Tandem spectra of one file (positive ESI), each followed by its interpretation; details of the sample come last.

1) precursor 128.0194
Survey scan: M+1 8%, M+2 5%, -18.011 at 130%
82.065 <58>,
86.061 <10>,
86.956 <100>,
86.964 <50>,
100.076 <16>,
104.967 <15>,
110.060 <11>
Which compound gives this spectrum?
Likely inorganic or metal-containing ion. This scan alone may not settle the call. (p = 0.78). tR 624 s. Collision energy 30.

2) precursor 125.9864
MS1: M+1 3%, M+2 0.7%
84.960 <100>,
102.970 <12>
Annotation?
Likely calcium adduct ion: CaC3H4NO2+. (p = 0.65). tR 624 s. Collision energy 30.

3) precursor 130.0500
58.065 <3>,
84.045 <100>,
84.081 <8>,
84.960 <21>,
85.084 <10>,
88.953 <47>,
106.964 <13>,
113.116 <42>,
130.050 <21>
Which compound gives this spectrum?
Likely formula C5H7NO3 ([M+H]+, ion C5H8NO3+). The spectrum may be mixed. tR 624 s. Collision energy 30.

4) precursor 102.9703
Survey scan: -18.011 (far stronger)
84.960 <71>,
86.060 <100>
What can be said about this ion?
Likely inorganic or metal-containing ion. This scan alone may not settle the call. (p = 0.78). tR 625 s. Collision energy 30.

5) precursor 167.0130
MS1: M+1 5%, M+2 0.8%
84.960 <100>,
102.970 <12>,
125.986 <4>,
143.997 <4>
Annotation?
Likely inorganic or metal-containing ion. (p = 0.80). tR 625 s. Collision energy 30.

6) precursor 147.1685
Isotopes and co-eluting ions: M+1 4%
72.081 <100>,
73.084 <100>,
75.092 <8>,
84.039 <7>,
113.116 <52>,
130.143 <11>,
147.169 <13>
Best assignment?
The ion is C7H20N3+. The selected precursor is its M+1 isotope peak. tR 625 s. Collision energy 30.

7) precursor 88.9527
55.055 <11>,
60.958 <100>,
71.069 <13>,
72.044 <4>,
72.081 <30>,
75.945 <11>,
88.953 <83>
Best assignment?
Likely inorganic or metal-containing ion. (p = 0.80). tR 625 s. Collision energy 30.

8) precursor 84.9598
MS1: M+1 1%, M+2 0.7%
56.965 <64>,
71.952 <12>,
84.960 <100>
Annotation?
Likely inorganic or metal-containing ion. (p = 0.80). tR 625 s. Collision energy 30.

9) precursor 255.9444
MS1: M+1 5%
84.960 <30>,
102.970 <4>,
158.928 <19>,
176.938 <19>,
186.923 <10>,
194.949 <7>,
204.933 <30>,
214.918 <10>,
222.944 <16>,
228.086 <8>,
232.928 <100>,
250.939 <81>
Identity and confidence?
Likely inorganic or metal-containing ion. (p = 0.80). tR 625 s. Collision energy 30.

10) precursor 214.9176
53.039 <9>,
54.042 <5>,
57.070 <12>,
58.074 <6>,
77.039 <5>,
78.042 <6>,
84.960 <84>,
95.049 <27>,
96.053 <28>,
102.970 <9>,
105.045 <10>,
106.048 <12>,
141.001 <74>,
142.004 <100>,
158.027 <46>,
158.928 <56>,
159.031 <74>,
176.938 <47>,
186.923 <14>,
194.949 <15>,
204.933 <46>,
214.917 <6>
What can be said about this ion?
Likely inorganic or metal-containing ion. This scan alone may not settle the call. (p = 0.78) The spectrum may be mixed. tR 626 s. Collision energy 30.

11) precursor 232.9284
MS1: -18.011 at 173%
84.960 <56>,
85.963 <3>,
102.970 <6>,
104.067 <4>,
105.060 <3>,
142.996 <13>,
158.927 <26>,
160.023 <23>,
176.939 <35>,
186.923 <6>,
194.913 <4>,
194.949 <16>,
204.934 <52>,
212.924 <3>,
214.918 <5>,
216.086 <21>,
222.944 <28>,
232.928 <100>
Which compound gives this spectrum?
Likely inorganic or metal-containing ion. (p = 0.80). tR 626 s. Collision energy 30.

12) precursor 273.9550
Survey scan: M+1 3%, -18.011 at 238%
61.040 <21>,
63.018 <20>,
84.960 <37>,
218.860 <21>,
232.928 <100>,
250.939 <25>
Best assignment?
Likely inorganic or metal-containing ion. (p = 0.80). tR 626 s. Collision energy 30.

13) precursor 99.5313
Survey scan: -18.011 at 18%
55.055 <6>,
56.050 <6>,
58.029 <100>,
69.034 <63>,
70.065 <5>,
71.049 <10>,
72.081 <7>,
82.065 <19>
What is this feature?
Formula: undetermined. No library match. tR 626 s. Collision energy 30.

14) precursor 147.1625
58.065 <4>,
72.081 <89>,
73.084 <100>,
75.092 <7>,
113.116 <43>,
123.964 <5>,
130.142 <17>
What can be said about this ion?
Low-mass fragments fit 75.092 C3H11N2+, 72.081 C4H10N+. Formula: undetermined. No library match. The spectrum may be mixed. tR 626 s. Collision energy 30.

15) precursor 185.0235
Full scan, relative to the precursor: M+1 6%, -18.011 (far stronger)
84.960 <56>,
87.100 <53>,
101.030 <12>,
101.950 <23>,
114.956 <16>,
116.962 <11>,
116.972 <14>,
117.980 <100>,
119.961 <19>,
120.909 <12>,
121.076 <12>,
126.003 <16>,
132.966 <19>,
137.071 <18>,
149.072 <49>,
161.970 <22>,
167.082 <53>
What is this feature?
Likely inorganic or metal-containing ion. This scan alone may not settle the call. (p = 0.78). tR 627 s. Collision energy 30.

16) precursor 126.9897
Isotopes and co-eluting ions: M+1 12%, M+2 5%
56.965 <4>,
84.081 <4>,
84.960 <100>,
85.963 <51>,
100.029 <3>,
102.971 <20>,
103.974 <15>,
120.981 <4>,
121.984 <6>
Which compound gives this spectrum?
Likely inorganic or metal-containing ion. (p = 0.80). tR 627 s. Collision energy 30.

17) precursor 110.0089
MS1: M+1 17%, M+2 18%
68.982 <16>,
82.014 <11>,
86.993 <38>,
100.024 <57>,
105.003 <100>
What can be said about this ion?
Likely magnesium adduct ion: MgC3H4NO2+. (p = 0.97). tR 627 s. Collision energy 30.

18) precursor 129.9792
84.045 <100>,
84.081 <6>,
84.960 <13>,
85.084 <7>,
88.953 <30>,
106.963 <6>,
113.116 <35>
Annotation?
Formula: undetermined. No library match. The spectrum may be mixed. tR 628 s. Collision energy 30.

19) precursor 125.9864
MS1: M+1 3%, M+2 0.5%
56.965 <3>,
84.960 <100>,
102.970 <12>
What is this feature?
Likely calcium adduct ion: CaC3H4NO2+. (p = 0.65). tR 628 s. Collision energy 30.

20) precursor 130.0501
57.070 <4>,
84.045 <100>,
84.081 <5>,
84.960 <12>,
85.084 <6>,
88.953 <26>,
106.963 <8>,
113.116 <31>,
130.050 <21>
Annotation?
Likely formula C5H7NO3 ([M+H]+, ion C5H8NO3+). Likely class: Carboxylic acids and derivatives. (p = 0.75) The spectrum may be mixed. tR 628 s. Collision energy 30.
Peak formulas, by exact mass: 130.050 = C5H8NO3+ (precursor) | 84.045 = C4H6NO+ (CH2O2 lost)
Possible structures (probability): 0.47 Pyroglutamic acid, O=C1CCC(C(=O)O)N1 as [M+H]+ | 0.10 glutamic acid, NC(CCC(=O)O)C(=O)O as [M+H-H2O]+ | 0.06 4-hydroxy-2,3-dihydro-1H-pyrrole-2-carboxylic acid, O=C(O)C1CC(O)=CN1 as [M+H]+ | 0.37 other

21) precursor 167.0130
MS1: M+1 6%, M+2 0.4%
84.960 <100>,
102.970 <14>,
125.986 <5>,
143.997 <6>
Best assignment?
Likely inorganic or metal-containing ion. (p = 0.80). tR 628 s. Collision energy 30.

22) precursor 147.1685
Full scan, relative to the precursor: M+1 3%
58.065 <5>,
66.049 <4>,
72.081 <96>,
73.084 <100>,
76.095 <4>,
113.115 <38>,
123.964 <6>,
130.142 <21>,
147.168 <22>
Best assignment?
The ion is C7H20N3+. The selected precursor is its M+1 isotope peak. tR 628 s. Collision energy 30.

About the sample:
Species: Arabidopsis thaliana
Instrument: Thermo Q Exactive HF hybrid Orbitrap
Material: plant tissue
Method: HILIC amide, positive mode
Dataset: Arabidopsis Nit1 knockout metabolomics
Accession: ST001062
